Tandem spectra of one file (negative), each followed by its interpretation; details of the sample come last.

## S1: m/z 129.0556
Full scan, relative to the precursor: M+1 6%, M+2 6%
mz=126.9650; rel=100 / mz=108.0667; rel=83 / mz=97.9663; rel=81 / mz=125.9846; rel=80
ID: Ion formula probably C6H9O3-. Much of the strong signal is not assigned to this ion. It comes off at 10.5 min. Energy setting: 35.

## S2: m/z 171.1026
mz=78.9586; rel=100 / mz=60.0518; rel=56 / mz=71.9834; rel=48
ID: Ion formula probably C9H15O3-. Much of the strong signal is not assigned to this ion. The spectrum may be mixed. It comes off at 10.5 min. Energy setting: 35.

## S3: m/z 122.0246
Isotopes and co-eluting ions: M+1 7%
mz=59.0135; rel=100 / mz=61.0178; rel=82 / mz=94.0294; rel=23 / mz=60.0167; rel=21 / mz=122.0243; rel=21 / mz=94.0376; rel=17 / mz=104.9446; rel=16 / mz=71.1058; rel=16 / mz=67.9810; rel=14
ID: C6H4NO2-; most likely C6H5NO2 as [M-H]-. No structure assigned. It comes off at 10.6 min. Energy setting: 35.

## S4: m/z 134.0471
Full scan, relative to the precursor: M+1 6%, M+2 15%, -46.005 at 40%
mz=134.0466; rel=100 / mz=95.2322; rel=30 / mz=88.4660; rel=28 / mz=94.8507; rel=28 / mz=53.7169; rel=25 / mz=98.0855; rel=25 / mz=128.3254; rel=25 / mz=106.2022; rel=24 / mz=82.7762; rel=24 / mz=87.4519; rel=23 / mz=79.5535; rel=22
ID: The ion is C5H4N5-. This scan alone may not settle the call. Much of the strong signal is not assigned to this ion. It comes off at 10.5 min. Energy setting: 35.

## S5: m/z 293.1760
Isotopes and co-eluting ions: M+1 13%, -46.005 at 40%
mz=221.1541; rel=100; label=C14H21O2- loss of C3H4O2 / mz=236.1051; rel=78; label=C13H16O4-• / mz=220.1465; rel=49; label=C14H20O2-• / mz=96.9692; rel=43 / mz=78.9585; rel=24 / mz=276.2202; rel=23 / mz=97.0699; rel=21 / mz=137.9737; rel=20 / mz=63.0846; rel=19 / mz=218.8857; rel=18 / mz=69.9610; rel=18 / mz=154.1527; rel=17
ID: The ion is C17H25O4-. This scan alone may not settle the call. It comes off at 10.5 min. Energy setting: 35.

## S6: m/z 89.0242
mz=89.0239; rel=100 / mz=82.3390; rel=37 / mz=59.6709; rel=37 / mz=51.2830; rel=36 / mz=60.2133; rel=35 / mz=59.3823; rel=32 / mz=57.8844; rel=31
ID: Ion formula probably C3H5O3-. This scan alone may not settle the call. Much of the strong signal is not assigned to this ion. It comes off at 10.6 min. Energy setting: 35.

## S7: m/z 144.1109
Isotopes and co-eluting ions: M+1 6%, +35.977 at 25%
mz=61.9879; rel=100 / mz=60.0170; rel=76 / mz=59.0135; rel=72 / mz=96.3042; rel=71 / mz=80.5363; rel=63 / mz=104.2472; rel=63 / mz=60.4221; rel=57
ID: The ion is C8H15O2-. What was isolated is the M+1 isotope of that ion. It comes off at 10.5 min. Energy setting: 35.

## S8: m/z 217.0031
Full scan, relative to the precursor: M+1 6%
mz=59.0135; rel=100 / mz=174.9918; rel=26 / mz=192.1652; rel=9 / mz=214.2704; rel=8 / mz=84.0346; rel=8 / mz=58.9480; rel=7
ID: Neutral losses: C2H2O to 174.9918. It comes off at 10.5 min. Energy setting: 35.

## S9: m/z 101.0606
mz=59.0135; rel=100; label=C2H3O2- loss of C3H6 / mz=60.6656; rel=55 / mz=57.0342; rel=50; label=C3H5O- loss of C2H4O / mz=56.4707; rel=34
ID: C5H9O2-; most likely C5H10O2 as [M-H]-. No structure assigned. The spectrum may be mixed. It comes off at 10.5 min. Energy setting: 35.
Possible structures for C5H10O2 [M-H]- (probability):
  Propyl acetate, CCCOC(C)=O, p=0.18
  Isopropyl acetate, CC(=O)OC(C)C, p=0.11
  Methyl isobutyrate, COC(=O)C(C)C, p=0.05
  isovalerate, CC(C)CC(=O)O, p=0.05
  pent-4-ene-2,2-diol, C=CCC(C)(O)O, p=0.04
  other, p=0.57

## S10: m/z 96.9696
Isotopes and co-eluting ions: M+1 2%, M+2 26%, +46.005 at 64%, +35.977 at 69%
mz=78.9587; rel=100; label=CClO2- loss of H2O / mz=60.9928; rel=69; label=CHO3- loss of HCl / mz=79.0190; rel=6 / mz=56.2548; rel=6 / mz=85.4534; rel=5
ID: CH2ClO3-; most likely CH3ClO3 as [M-H]-. No structure assigned. This scan alone may not settle the call. It comes off at 10.5 min. Energy setting: 35.
Possible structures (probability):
  chloromethanetriol, OC(O)(O)Cl as [M-H]-, p=0.25
  Carbonic acid, O=C(O)O as [M+Cl]-, p=0.04
  other, p=0.71

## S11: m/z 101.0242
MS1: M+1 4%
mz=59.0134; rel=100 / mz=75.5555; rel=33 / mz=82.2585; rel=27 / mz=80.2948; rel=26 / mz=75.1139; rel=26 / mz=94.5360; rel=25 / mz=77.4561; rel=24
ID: The ion is C4H5O3-. This scan alone may not settle the call. Much of the strong signal is not assigned to this ion. It comes off at 10.5 min. Energy setting: 35.

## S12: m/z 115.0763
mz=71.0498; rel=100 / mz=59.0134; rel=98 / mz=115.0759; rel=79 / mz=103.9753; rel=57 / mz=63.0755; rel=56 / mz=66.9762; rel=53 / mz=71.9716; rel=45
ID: The ion is C6H11O2-. The spectrum may be mixed. It comes off at 10.5 min. Energy setting: 35.

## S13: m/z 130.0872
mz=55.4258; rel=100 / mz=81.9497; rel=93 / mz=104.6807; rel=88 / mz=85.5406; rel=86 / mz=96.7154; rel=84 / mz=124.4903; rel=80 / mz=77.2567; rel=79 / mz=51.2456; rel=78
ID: Ion formula probably C6H12NO2-. This scan alone may not settle the call. Much of the strong signal is not assigned to this ion. It comes off at 10.5 min. Energy setting: 35.

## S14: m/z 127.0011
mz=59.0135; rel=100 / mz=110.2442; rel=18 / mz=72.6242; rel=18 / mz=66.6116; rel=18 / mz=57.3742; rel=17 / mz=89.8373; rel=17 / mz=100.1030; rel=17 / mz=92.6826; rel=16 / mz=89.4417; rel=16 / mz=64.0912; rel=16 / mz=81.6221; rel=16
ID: The ion is C3H4NaO4-. Another ion of the same compound would help confirm this. Much of the strong signal is not assigned to this ion. It comes off at 10.5 min. Energy setting: 35.

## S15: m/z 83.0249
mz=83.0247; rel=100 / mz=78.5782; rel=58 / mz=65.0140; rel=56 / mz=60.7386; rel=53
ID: Ion formula probably C3H3N2O-. This scan alone may not settle the call. It comes off at 10.5 min. Energy setting: 35.

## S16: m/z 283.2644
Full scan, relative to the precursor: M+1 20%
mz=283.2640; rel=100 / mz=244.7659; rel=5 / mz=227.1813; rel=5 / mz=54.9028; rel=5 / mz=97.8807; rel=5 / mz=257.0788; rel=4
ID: Ion formula probably C18H35O2-. It comes off at 10.5 min. Energy setting: 35.

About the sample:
Organism or sample type: Vibrio cholerae
Acquired on: Thermo Fusion Orbitrap
Material: bacterial cells
Strain: N16961 background
Method: hilic neg
Project: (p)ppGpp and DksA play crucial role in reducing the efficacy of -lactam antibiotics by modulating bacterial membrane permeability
